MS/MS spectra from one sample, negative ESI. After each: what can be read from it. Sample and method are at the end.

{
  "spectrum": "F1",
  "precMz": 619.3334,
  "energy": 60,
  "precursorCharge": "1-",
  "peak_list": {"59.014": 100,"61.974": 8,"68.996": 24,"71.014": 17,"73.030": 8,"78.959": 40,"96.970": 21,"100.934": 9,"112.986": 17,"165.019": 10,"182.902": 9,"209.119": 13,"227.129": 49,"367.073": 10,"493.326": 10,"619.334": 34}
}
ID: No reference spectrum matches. No confident formula. Small ions: 73.030 C3H5O2-, 71.014 C3H3O2-, 59.014 C2H3O2-. Observed at 7.3 min.

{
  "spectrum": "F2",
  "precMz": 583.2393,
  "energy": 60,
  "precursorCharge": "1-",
  "peak_list": {"57.035": [32, "C3H5O-"],"59.014": [100, "C2H3O2-"],"68.996": 56,"71.014": [61, "C3H3O2-"],"73.030": [22, "C3H5O2-"],"78.959": 38,"89.024": [24, "C3H5O3-"],"100.934": 45,"116.929": 40,"119.948": 23,"158.995": 21,"168.895": 23,"181.049": 25,"190.961": 23,"193.087": [47, "C11H13O3-"],"199.098": [54, "C10H15O4-"],"211.098": [32, "C11H15O4-"],"272.043": 22,"284.280": 23,"310.061": 24,"373.151": [50, "C17H25O9-"]}
}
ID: Ion formula probably C28H39O13-. (p = 0.87). Observed at 6.4 min.

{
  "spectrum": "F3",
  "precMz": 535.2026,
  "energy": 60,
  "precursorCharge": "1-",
  "peak_list": {"57.034": [13, "C3H5O-"],"59.014": [34, "C2H3O2-"],"68.996": 9,"71.014": [55, "C3H3O2-"],"83.014": [7, "C4H3O2-"],"84.022": 6,"85.030": [71, "C4H5O2-"],"89.024": [8, "C3H5O3-"],"95.014": [18, "C5H3O2-"],"102.957": 5,"112.986": 9,"113.025": [100, "C5H5O3-"],"145.030": [9, "C9H5O2-"],"165.092": [18, "C10H13O2-"],"176.088": 5,"179.108": [14, "C11H15O2-"],"227.072": [8, "C14H11O3-"],"355.176": [5, "C18H27O7-"],"358.048": 5,"399.991": 5,"418.000": 6,"427.663": 5}
}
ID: Ion formula probably C23H35O14-. (p = 0.80). Observed at 7.2 min.

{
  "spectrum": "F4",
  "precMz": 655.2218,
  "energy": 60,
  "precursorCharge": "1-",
  "peak_list": {"68.996": [100, "CF3-"],"112.986": [57, "C2F3O2-"],"165.056": 3}
}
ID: Likely formula C26H38O12 ([M+CF3COO]-, ion C28H38F3O14-). Another ion of the same compound would help confirm this. (p = 0.79). Observed at 6.4 min.

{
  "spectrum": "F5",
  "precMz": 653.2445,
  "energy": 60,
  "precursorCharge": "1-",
  "peak_list": {"59.014": [100, "C2H3O2-"],"68.996": 89,"71.014": [83, "C3H3O2-"],"73.030": [66, "C3H5O2-"],"85.029": [46, "C4H5O2-"],"87.009": [22, "C3H3O3-"],"89.024": [52, "C3H5O3-"],"100.934": 55,"101.024": [94, "C4H5O3-"],"112.986": 56,"113.025": [44, "C5H5O3-"],"134.038": [46, "C8H6O2-•"],"135.045": [26, "C8H7O2-"],"146.038": [59, "C9H6O2-•"],"149.061": [32, "C9H9O2-"],"161.046": [74, "C6H9O5-"],"167.072": [45, "C9H11O3-"],"179.072": [37, "C10H11O3-"],"221.067": [46, "C8H13O7-"],"247.083": [27, "C10H15O7-"],"313.130": [49, "C15H21O7-"],"475.182": [24, "C21H31O12-"]}
}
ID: Likely formula C31H42O15 ([M-H]-, ion C31H41O15-). (p = 0.77). Observed at 7.0 min.

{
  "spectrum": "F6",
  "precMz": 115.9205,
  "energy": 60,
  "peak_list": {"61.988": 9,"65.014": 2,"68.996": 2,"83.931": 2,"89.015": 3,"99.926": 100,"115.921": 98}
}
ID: Reads as inorganic or metal-containing ion. (p = 0.80). Observed at 6.7 min.

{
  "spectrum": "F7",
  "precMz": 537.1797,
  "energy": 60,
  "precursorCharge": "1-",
  "peak_list": {"59.014": [9, "C2H3O2-"],"68.996": [100, "CH2NaO2-"],"85.030": 2,"100.934": 3,"112.986": [36, "C2H2NaO4-"],"221.903": 2,"240.140": 2}
}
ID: Ion formula probably C20H34NaO15-. Another ion of the same compound would help confirm this. (p = 0.78). Observed at 6.6 min.

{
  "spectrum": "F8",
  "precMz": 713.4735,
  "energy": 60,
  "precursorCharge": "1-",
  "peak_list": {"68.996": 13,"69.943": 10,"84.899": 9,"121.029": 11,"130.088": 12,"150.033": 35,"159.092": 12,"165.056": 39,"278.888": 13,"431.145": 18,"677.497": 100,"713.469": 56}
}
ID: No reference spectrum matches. No confident formula. Mass differences fit HCl to 677.497. Small ions: 130.088 C6H12NO2-. Observed at 6.5 min.

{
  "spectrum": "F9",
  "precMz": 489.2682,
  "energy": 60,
  "peak_list": {"68.996": [100, "CH2NaO2-"],"112.986": [41, "C2H2NaO4-"],"227.035": 3,"284.034": 3}
}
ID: Ion formula probably C22H42NaO10-. Another ion of the same compound would help confirm this. (p = 0.81). Observed at 6.9 min.

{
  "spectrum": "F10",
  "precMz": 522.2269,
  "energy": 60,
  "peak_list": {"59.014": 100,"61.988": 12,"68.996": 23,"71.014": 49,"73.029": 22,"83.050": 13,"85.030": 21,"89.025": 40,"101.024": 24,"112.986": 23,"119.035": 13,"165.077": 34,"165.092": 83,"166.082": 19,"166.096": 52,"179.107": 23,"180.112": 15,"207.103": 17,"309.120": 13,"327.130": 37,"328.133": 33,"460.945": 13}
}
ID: Ion formula C23H37O13-; adduct and structure open. What was isolated is the M+1 isotope of that ion. (p = 0.97). Observed at 7.3 min.

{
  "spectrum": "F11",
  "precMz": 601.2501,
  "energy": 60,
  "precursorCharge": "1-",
  "peak_list": {"59.014": [16, "C2H3O2-"],"68.996": 100,"73.029": [7, "C3H5O2-"],"78.959": 9,"83.014": [7, "C4H3O2-"],"112.986": 37,"121.030": [8, "C7H5O2-"],"122.038": 6,"123.046": [8, "C7H7O2-"],"139.004": 7,"139.113": [5, "C9H15O-"],"149.025": [12, "C8H5O3-"],"150.032": [53, "C8H6O3-•"],"161.024": [5, "C9H5O3-"],"165.056": [36, "C9H9O3-"],"183.103": [7, "C10H15O3-"],"195.066": [31, "C10H11O4-"],"225.114": [11, "C12H17O4-"],"243.123": [8, "C12H19O5-"],"344.211": 5,"402.243": 5,"553.228": [9, "C27H37O12- (CH4O2 lost)"]}
}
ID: Ion formula probably C28H41O14-. Another ion of the same compound would help confirm this. (p = 0.73). Observed at 6.6 min.

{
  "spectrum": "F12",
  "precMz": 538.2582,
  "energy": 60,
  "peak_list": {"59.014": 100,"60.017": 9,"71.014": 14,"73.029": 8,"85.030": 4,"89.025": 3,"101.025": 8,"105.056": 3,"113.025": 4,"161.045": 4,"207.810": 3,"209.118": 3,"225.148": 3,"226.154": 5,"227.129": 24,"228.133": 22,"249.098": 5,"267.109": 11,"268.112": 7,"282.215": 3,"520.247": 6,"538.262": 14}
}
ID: Likely formula C24H42O13 ([M-H]-, ion C24H41O13-). What was isolated is the M+1 isotope of that ion. (p = 0.90). Observed at 6.3 min.

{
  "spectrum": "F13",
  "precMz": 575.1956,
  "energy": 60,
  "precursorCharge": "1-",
  "peak_list": {"68.996": [100, "CF3-"],"112.986": [62, "C2F3O2-"]}
}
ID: Ion formula C23H34F3O13-; adduct and structure open. Another ion of the same compound would help confirm this. (p = 0.98). Observed at 7.0 min.

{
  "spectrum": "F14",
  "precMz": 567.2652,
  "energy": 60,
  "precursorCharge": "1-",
  "peak_list": {"57.945": 4,"59.014": [100, "C2H3O2-"],"68.996": 11,"71.014": [26, "C3H3O2-"],"73.029": [7, "C3H5O2-"],"89.025": [11, "C3H5O3-"],"100.103": 5,"101.024": [14, "C4H5O3-"],"121.030": [18, "C7H5O2-"],"139.040": [8, "C7H7O3-"],"182.083": 7,"251.260": 6,"269.138": 6,"349.188": 19,"351.078": [6, "C9H19O14-"],"424.203": 6,"451.980": 6,"473.725": 6,"505.585": 7}
}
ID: Ion formula probably C25H43O14-. (p = 0.79). Observed at 6.9 min.

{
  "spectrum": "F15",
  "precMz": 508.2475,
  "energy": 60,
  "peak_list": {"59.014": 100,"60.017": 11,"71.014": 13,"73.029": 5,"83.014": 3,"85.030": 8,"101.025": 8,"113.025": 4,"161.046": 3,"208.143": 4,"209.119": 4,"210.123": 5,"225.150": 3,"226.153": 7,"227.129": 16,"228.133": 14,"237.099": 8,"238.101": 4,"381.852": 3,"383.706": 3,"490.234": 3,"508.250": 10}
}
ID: Likely formula C23H40O12 ([M-H]-, ion C23H39O12-). What was isolated is the M+1 isotope of that ion. (p = 0.84). Observed at 6.6 min.

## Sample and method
Species: Quercus ilex
MS platform: Thermo Q Exactive Orbitrap
Study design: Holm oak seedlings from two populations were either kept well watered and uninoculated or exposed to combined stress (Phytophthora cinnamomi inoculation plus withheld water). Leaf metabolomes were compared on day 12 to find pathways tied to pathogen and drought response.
Material: leaf
Treatment: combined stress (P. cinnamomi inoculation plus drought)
Method: negative mode
Time: day 12
Sample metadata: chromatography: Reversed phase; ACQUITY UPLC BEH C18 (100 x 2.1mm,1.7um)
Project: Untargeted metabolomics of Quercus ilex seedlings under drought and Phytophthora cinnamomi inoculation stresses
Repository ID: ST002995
